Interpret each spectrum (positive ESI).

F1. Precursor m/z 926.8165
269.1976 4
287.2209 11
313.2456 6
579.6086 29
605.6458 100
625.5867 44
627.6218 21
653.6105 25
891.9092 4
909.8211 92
Best ion formula, uncertain: C59H108NO6+. RT 4273 s.

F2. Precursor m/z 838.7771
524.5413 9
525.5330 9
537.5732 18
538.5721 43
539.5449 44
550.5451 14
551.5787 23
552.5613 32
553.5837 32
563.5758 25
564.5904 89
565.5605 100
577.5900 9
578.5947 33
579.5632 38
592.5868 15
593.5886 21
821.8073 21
Composition C52H102NO6+; not identified further. The selected precursor is its M+2 isotope peak. RT 4248 s.

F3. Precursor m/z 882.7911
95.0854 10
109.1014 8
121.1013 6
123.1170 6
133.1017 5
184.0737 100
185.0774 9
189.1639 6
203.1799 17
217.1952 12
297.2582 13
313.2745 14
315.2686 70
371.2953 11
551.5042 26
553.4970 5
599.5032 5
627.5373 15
Low-mass fragments fit 123.1170 C9H15+, 121.1013 C9H13+, 109.1014 C8H13+, 95.0854 C7H11+. RT 4259 s.

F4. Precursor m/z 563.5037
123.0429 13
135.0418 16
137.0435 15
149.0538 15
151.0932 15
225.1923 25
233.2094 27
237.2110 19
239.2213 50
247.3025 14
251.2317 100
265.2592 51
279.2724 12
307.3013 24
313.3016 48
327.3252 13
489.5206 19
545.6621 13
Best ion formula, uncertain: C36H67O4+. RT 4254 s.

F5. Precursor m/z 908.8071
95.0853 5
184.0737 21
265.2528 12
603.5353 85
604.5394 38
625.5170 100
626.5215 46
Best ion formula, uncertain: C59H106NO5+. This ion alone may not settle the call. RT 4267 s.

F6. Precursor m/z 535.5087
95.0854 45 "C7H11+"
97.1011 100 "C7H13+"
107.0852 8 "C8H11+"
109.1011 34 "C8H13+"
111.1168 50 "C8H15+"
121.1012 24 "C9H13+"
123.1171 26 "C9H15+"
125.1325 11 "C9H17+"
135.1172 24 "C10H15+"
137.1325 11 "C10H17+"
149.1326 13 "C11H17+"
163.1487 6 "C12H19+"
219.2111 9 "C16H27+"
237.2211 15 "C16H29O+"
295.2632 8 "C19H35O2+"
296.3315 7
481.4986 8 "C32H65O2+"
535.5065 16 "C35H67O3+ precursor"
Best ion formula, uncertain: C35H67O3+. RT 4260 s.

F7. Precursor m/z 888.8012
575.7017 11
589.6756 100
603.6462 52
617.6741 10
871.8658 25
Composition C56H106NO6+; not identified further. A better scan would help confirm this. RT 4250 s.

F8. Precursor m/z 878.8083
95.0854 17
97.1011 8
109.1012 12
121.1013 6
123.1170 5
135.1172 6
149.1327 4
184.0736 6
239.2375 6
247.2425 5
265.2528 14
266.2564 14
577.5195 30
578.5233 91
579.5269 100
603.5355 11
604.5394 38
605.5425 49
Low-mass fragments fit 135.1172 C10H15+, 121.1013 C9H13+, 109.1012 C8H13+, 97.1011 C7H13+, 95.0854 C7H11+. RT 4264 s.

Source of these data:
Source: Homo sapiens
MS platform: LTQ Orbitrap Velos
Sample: time: 3 hours; method: lipidomics, positive mode; treatment: icMERS-CoV infection; material: Calu-3 2B4 cells
Title: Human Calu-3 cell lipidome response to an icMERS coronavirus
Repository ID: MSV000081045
